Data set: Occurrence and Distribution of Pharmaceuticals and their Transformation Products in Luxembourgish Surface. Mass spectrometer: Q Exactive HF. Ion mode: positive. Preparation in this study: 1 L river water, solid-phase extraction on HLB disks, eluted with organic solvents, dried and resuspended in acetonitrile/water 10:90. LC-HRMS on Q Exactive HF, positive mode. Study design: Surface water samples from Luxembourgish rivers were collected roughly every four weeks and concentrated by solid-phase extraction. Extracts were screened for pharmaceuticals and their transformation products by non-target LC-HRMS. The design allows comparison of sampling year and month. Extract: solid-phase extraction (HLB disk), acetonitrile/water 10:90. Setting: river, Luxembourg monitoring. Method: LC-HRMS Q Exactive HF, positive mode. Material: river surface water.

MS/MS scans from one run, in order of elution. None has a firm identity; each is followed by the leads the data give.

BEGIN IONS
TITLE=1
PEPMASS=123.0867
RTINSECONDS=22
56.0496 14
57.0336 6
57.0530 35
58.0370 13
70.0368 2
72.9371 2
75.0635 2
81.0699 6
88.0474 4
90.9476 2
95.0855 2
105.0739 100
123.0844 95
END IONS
No annotation.

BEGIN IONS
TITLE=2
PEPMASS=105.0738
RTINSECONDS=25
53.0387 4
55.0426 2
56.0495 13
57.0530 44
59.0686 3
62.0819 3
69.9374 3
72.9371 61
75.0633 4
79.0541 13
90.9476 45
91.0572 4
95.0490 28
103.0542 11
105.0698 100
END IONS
Tentative composition C4H10NO2+. What was isolated is the M+1 isotope of that ion.

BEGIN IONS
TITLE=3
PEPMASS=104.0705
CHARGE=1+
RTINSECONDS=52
56.0496 100 C3H6N+ (CH4O2 lost)
57.0336 5 C3H5O+ (CH5NO lost)
58.0652 22 C3H8N+ (CH2O2 lost)
74.0600 6 C3H8NO+ (CH2O lost)
86.0599 9 C4H8NO+ (H2O lost)
87.0678 4
104.0705 30 C4H10NO2+ (precursor)
END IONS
Ion C4H10NO2+, likely [M+H]+ of C4H9NO2; structure open.

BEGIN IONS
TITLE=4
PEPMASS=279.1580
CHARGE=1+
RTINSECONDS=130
57.0700 19 C4H9+
81.0695 5 C6H9+
104.0703 6
119.8929 4
149.0232 100 C8H5O3+
158.0620 5
176.0914 7
195.0803 6 C14H11O+ (C2H12O3 lost)
212.0434 8
219.1382 6 C14H19O2+ (C2H4O2 lost)
223.0748 19
233.0599 5
238.8253 4
251.0697 5
260.8990 4
261.1258 8
261.1475 4 C16H21O3+ (H2O lost)
275.1009 5
279.1556 17 C16H23O4+ (precursor)
END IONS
Ion C16H23O4+, likely [M+H]+ of C16H22O4; structure open. Likely class: Benzene and substituted derivatives.
Ranked candidates for C16H22O4 [M+H]+: 0.30 Dibutyl phthalate, CCCCOC(=O)c1ccccc1C(=O)OCCCC; 0.12 Diisobutyl phthalate, CC(C)COC(=O)c1ccccc1C(=O)OCC(C)C; 0.58 something else

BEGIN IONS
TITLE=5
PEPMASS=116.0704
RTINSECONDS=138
55.9242 3
56.0496 54 C3H6N+ (C2H4O2 lost)
57.0336 4
58.0653 48 C3H8N+ (C2H2O2 lost)
60.0445 6 C2H6NO+ (C3H4O lost)
66.9636 3
70.0651 23 C4H8N+ (CH2O2 lost)
70.0732 4
71.0492 21 C4H7O+ (CH3NO lost)
72.0806 6 C4H10N+ (CO2 lost)
73.0187 3
74.0237 4 C2H4NO2+ (C3H6 lost)
74.0599 9 C3H8NO+ (C2H2O lost)
74.0964 34
83.0862 3
84.0444 100 C4H6NO+ (CH4O lost)
88.0757 83 C4H10NO+ (CO lost)
98.0600 5 C5H8NO+ (H2O lost)
99.0440 10 C5H7O2+ (NH3 lost)
99.0804 7
116.0706 71 C5H10NO2+ (precursor)
END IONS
Ion C5H10NO2+, likely [M+H]+ of C5H9NO2; structure open.

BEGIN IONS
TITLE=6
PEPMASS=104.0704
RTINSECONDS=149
56.0496 100 C3H6N+ (CH4O2 lost)
57.0336 5 C3H5O+ (CH5NO lost)
58.0653 17 C3H8N+ (CH2O2 lost)
72.0443 2
74.0600 12 C3H8NO+ (CH2O lost)
76.0756 3
86.0600 9 C4H8NO+ (H2O lost)
87.0678 2
104.0706 24 C4H10NO2+ (precursor)
END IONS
Ion C4H10NO2+, likely [M+H]+ of C4H9NO2; structure open.

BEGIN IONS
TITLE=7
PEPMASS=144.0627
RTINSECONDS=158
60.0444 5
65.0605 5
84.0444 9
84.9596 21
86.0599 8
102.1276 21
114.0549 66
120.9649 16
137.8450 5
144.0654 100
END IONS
Small ions: 60.0444 C2H6NO+.

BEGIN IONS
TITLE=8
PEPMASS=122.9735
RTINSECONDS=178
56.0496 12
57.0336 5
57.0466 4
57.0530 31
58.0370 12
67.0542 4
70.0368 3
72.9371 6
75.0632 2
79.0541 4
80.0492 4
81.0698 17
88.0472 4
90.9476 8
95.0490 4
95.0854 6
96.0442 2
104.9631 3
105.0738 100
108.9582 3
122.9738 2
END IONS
Unknown.

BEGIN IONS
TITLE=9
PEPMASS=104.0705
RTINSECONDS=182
56.0496 100 C3H6N+ (CH4O2 lost)
57.0337 6 C3H5O+ (CH5NO lost)
58.0653 13 C3H8N+ (CH2O2 lost)
74.0600 8 C3H8NO+ (CH2O lost)
86.0601 7 C4H8NO+ (H2O lost)
87.0679 3
104.0705 22 C4H10NO2+ (precursor)
END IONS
Ion C4H10NO2+, likely [M+H]+ of C4H9NO2; structure open.

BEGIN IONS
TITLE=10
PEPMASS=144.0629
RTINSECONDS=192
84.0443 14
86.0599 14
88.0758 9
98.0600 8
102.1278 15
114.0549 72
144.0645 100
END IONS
Small ions: 88.0758 C4H10NO+.

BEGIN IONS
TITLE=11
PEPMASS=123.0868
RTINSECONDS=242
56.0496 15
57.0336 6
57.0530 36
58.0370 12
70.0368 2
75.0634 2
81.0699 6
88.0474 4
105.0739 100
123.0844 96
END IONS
No confident match or formula.

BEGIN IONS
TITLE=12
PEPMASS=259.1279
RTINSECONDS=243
57.0700 4 C4H9+
86.0598 3
100.0756 3
111.0440 6 C6H7O2+
124.0754 2
125.0708 5 C6H9N2O+
128.0706 4 C6H10NO2+
129.0546 13 C6H9O3+
136.0755 3
147.0648 6 C6H11O4+
154.0861 9 C8H12NO2+
172.0963 6 C8H14NO3+ (C3H5NO2 lost)
175.1115 3
182.0485 2
182.8106 2
200.0916 76 C9H14NO4+ (C2H5NO lost)
203.1062 3
211.1075 49 C10H15N2O3+ (CH4O2 lost)
229.1180 100 C10H17N2O4+ (CH2O lost)
241.1195 3
241.1578 4
249.8512 2
259.1284 100 C11H19N2O5+ (precursor)
END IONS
Tentative composition C11H19N2O5+.

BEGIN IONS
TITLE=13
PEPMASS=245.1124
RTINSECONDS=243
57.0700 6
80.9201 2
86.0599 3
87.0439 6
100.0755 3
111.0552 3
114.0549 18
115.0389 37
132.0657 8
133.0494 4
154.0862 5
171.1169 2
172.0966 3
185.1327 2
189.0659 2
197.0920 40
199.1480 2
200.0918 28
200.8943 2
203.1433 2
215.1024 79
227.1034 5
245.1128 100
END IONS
Mass differences fit CH2O to 215.1024, CH3NO to 200.0918. Formula candidates: C10H17N2O5+, score 0.87. Top candidate: [M+H]+ of C10H16N2O5. Under C10H17N2O5+: assigned ions: 227.1034 C10H15N2O4+, 215.1024 C9H15N2O4+, 200.0918 C9H14NO4+, 197.0920 C9H13N2O3+, 154.0862 C8H12NO2+, 133.0494 C5H9O4+, 132.0657 C5H10NO3+, 115.0389 C5H7O3+, 114.0549 C5H8NO2+, 87.0439 C4H7O2+, 57.0700 C4H9+.

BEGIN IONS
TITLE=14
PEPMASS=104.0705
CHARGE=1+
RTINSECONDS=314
56.0496 100 C3H6N+ (CH4O2 lost)
57.0336 5 C3H5O+ (CH5NO lost)
58.0653 16 C3H8N+ (CH2O2 lost)
74.0600 10 C3H8NO+ (CH2O lost)
86.0600 9 C4H8NO+ (H2O lost)
87.0678 3
104.0705 24 C4H10NO2+ (precursor)
END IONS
Ion C4H10NO2+, likely [M+H]+ of C4H9NO2; structure open.

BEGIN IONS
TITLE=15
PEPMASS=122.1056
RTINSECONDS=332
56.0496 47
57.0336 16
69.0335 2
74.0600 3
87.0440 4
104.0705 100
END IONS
Unknown.
